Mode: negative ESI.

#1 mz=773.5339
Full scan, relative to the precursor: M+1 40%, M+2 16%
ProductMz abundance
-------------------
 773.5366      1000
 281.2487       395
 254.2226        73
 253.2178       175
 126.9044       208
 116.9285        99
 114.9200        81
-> Likely formula C42H79O10P ([M-H]-, ion C42H78O10P-). Class: Glycerophospholipids. Eluted at 10.7 min.
Peak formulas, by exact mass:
  253.2178 C16H29O2-
  281.2487 C18H33O2-
  773.5366 precursor

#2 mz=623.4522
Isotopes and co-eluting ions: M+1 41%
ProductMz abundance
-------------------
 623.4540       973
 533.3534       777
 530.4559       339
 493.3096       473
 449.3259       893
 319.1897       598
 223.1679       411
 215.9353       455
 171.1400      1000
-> Tentative composition C36H63O8-. A better scan would help confirm this. Eluted at 10.8 min.

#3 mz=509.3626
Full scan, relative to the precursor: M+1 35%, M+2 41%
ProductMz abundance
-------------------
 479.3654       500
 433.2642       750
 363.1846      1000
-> Tentative composition C33H49O4-. A better scan would help confirm this. Much of the strong signal is not assigned to this ion. Eluted at 10.8 min.

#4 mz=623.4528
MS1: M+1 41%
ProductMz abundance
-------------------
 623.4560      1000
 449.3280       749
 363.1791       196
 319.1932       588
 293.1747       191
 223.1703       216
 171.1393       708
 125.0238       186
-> Tentative composition C36H63O8-. A better scan would help confirm this. Eluted at 10.8 min.
Peak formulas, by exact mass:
  125.0238 C6H5O3-
  171.1393 C10H19O2-
  223.1703 C14H23O2-
  449.3280 C27H45O5-
  623.4560 precursor

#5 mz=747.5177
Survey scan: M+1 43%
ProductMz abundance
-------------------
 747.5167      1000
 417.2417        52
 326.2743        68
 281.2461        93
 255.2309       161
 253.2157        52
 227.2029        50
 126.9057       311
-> Composition C40H76O10P-; not identified further. A better scan would help confirm this. Eluted at 10.7 min.

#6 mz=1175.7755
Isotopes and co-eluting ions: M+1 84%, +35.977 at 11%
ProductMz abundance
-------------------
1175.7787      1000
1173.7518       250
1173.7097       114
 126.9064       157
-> Composition C73H107O12-; not identified further. A better scan would help confirm this. Eluted at 10.8 min.

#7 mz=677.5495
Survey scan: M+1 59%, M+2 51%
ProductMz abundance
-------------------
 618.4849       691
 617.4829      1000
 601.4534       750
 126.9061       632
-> Tentative composition C39H78ClO6-. This ion alone may not settle the call. Much of the strong signal is not assigned to this ion. Eluted at 10.8 min.

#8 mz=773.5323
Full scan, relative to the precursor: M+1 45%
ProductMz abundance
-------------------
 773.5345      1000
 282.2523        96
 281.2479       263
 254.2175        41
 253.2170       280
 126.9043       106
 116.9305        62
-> Likely formula C42H79O10P ([M-H]-, ion C42H78O10P-). Eluted at 10.7 min.
Peak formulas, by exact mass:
  253.2170 C16H29O2-
  281.2479 C18H33O2-
  773.5345 precursor

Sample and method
Source: Asparagopsis taxiformis
Mass spectrometer: Bruker timsTOF
Study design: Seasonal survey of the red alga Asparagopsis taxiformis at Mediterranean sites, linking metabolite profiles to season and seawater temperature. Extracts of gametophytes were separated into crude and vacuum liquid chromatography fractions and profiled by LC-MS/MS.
Sampling year: 2023
Time: Spring
Material: gametophyte thalli
This injection: month: 4; site: Shikmona
Study: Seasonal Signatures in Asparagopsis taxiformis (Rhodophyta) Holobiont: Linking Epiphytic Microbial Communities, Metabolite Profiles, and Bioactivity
